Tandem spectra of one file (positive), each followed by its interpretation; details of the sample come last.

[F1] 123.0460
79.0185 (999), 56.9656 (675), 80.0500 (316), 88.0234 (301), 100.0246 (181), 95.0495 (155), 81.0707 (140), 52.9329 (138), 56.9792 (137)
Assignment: By mass alone: 79.0185 C5H3O+. No confident formula. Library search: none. tR 7.8 min.

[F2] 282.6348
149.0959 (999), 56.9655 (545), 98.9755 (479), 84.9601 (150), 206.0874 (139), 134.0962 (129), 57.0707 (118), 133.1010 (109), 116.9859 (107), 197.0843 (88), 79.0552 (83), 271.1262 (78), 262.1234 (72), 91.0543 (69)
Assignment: By mass alone: 79.0552 C6H7+, 57.0707 C4H9+. No confident formula. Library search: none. tR 7.4 min.

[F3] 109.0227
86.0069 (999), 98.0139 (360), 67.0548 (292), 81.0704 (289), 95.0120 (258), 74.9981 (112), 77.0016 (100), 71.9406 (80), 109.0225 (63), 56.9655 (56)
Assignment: No confident formula. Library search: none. tR 7.5 min.

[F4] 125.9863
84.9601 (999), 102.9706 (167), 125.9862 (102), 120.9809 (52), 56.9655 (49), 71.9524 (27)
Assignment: Probably not a sample metabolite as such: calcium adduct ion, CaC3H4NO2+. tR 7.8 min.

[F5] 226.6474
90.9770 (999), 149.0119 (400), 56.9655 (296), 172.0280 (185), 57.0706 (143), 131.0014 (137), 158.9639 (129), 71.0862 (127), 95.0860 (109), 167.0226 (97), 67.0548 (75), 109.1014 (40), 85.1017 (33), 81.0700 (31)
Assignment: No confident formula. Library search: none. tR 7.8 min.

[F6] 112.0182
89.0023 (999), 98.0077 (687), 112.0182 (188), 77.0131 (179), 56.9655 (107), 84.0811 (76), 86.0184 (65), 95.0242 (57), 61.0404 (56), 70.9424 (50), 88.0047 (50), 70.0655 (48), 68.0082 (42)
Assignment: No confident formula. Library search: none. tR 7.4 min.

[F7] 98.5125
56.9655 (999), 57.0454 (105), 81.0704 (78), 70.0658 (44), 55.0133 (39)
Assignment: No confident formula. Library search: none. tR 7.5 min.

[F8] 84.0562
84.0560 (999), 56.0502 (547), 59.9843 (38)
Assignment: Ion formula probably C3H6N3+. A better scan would help confirm this. tR 7.8 min.

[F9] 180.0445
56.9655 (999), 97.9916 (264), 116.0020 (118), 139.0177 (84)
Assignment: Probably not a sample metabolite as such: calcium adduct ion, CaC6H10N3O+. tR 7.8 min.

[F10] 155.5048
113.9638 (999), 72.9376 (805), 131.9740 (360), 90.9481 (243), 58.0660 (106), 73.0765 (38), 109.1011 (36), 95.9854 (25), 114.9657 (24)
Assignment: Reads as inorganic or metal-containing ion. tR 7.8 min.

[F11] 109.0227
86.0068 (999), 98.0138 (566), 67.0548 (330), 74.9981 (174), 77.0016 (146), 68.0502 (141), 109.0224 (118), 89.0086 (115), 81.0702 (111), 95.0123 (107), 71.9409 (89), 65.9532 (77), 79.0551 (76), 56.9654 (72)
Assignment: No confident formula. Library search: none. tR 7.8 min.

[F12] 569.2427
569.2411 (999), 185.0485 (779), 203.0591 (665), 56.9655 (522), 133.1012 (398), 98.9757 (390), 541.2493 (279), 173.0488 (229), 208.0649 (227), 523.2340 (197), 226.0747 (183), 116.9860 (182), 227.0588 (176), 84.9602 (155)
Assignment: Mass differences fit CO to 541.2493. By mass alone: 133.1012 C10H13+. No confident formula. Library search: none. tR 7.5 min.

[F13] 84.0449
84.0448 (999, precursor), 56.0502 (196, C3H6N+), 69.9510 (110), 69.9480 (17), 68.8940 (11)
Assignment: Composition C4H6NO+; not identified further. A better scan would help confirm this. tR 7.6 min.

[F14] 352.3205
335.2935 (999, C22H39O2+), 81.0704 (842, C6H9+), 95.0859 (638, C7H11+), 67.0548 (631, C5H7+), 109.1011 (267, C8H13+), 352.3205 (227, precursor), 57.0706 (225, C4H9+), 123.1169 (217, C9H15+), 69.0705 (210, C5H9+), 83.0860 (194, C6H11+), 71.0862 (142, C5H11+), 79.0547 (136, C6H7+), 107.0858 (126, C8H11+), 55.0549 (83, C4H7+)
Assignment: Tentatively the lipid FA 22:3 (C22H38O2, [M+NH4]+). tR 7.6 min.

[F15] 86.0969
86.0968 (999, precursor), 69.0704 (266, C5H9+), 58.0658 (117, C3H8N+), 69.0340 (95)
Assignment: C5H12N+; most likely C5H11N as [M+H]+. No structure assigned. tR 7.6 min.
Ranked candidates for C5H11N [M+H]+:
  Piperidine, C1CCNCC1 20%
  3-methylbutan-1-imine, CC(C)CC=N 10%
  2-methylbutan-1-imine, CCC(C)C=N 4%
  none of these 66%

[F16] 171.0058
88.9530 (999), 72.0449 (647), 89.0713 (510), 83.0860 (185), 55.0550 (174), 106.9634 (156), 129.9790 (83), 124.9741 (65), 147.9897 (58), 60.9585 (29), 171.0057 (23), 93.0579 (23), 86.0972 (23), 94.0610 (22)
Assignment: Composition C8H4NaO3+; not identified further. Another ion of the same compound would help confirm this. Much of the strong signal is not assigned to this ion. tR 7.7 min.

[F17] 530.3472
133.1013 (999, C10H13+), 149.0962 (200, C10H13O+), 189.1118 (181, C9H17O4+), 91.0547 (180, C7H7+), 171.1013 (166, C9H15O3+), 85.0652 (69, C5H9O+), 57.0705 (61, C4H9+), 153.0914 (57, C9H13O2+), 485.2903 (51, C29H41O6+), 111.0807 (38), 81.0702 (33), 147.0797 (33), 87.8753 (32), 382.3154 (31)
Assignment: C31H48NO6+; most likely C31H44O6 as [M+NH4]+. No structure assigned. tR 7.5 min.

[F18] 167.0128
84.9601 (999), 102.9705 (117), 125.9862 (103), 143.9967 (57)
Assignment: Probably not a sample metabolite as such: calcium adduct ion, CaC5H7N2O2+. tR 7.6 min.

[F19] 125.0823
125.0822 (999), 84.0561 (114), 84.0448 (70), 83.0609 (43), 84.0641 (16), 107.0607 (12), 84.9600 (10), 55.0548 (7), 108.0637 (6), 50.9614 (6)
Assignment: By mass alone: 84.0448 C4H6NO+, 83.0609 C4H7N2+, 55.0548 C4H7+. No confident formula. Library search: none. tR 7.4 min.

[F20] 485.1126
133.1011 (999, C10H13+), 485.1120 (720, precursor), 91.0546 (392), 105.0701 (84, C8H9+), 147.0803 (31), 104.0622 (25)
Assignment: Ion formula probably C23H21F3N2NaO3S+. Another ion of the same compound would help confirm this. tR 7.6 min.

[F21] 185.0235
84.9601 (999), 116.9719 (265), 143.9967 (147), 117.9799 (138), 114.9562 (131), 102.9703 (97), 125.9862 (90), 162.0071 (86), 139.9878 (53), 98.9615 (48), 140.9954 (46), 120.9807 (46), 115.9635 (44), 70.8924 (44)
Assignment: Reads as inorganic or metal-containing ion. tR 7.5 min.

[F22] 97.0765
97.0763 (999, precursor), 56.0502 (125, C3H6N+), 69.0452 (65, C3H5N2+), 55.0551 (18, C4H7+)
Assignment: Ion formula probably C5H9N2+. tR 7.9 min.

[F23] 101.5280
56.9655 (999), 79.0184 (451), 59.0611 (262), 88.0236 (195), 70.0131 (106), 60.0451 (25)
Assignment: No confident formula. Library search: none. tR 7.7 min.

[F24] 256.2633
256.2630 (999, precursor), 88.0760 (105, C4H10NO+), 57.0705 (101, C4H9+), 84.9602 (99), 232.9274 (70), 102.0915 (70, C5H12NO+), 176.9384 (64), 158.9268 (55), 74.0604 (37, C3H8NO+), 214.9169 (29), 204.9331 (18), 250.9390 (17), 71.0860 (17, C5H11+), 116.1070 (17, C6H14NO+)
Assignment: Tentatively Palmitamide, CCCCCCCCCCCCCCCC(N)=O or a related isomer (C16H33NO, [M+H]+). Likely class: Fatty Acyls. tR 7.7 min.
Ranked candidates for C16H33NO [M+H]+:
  Palmitamide, CCCCCCCCCCCCCCCC(N)=O 66%
  none of these 34%

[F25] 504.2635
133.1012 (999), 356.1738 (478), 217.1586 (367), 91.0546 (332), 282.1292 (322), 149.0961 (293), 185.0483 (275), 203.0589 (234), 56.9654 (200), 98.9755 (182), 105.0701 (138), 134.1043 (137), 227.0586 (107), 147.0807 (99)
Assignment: By mass alone: 133.1012 C10H13+, 105.0701 C8H9+, 91.0546 C7H7+. No confident formula. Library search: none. tR 7.5 min.

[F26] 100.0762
100.0760 (999, precursor), 55.0548 (205, C4H7+), 83.0860 (185), 83.0498 (59, C5H7O+), 58.0658 (49, C3H8N+), 83.0133 (45), 72.0451 (44, C3H6NO+), 82.0659 (43, C5H8N+), 57.0706 (40, C4H9+), 56.0502 (35, C3H6N+), 82.0295 (32), 72.0814 (30, C4H10N+), 55.0186 (26, C3H3O+), 53.0104 (24)
Assignment: C5H10NO+; most likely C5H9NO as [M+H]+. No structure assigned. tR 7.7 min.

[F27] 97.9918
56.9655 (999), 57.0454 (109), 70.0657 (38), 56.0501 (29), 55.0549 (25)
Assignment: Reads as inorganic or metal-containing ion. A better scan would help confirm this. tR 7.6 min.

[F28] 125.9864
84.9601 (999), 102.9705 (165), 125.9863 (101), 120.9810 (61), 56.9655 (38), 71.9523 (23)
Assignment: Probably not a sample metabolite as such: calcium adduct ion, CaC3H4NO2+. tR 7.5 min.

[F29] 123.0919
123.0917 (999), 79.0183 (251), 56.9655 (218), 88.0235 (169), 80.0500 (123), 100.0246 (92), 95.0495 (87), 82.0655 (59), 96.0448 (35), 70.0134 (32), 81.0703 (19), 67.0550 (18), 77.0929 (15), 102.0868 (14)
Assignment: Ion formula probably C7H11N2+. The call may need more than this one scan. tR 7.8 min.

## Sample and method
Instrument: Q Exactive Plus
Study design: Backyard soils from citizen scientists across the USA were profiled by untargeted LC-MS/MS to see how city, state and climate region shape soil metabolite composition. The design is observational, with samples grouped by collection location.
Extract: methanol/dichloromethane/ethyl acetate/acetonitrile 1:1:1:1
State: NC
Setting: city: Raleigh
Method: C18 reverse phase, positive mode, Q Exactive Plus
Material: backyard soil
Study: Universtiy of Oklahoma USA soils 2019
MassIVE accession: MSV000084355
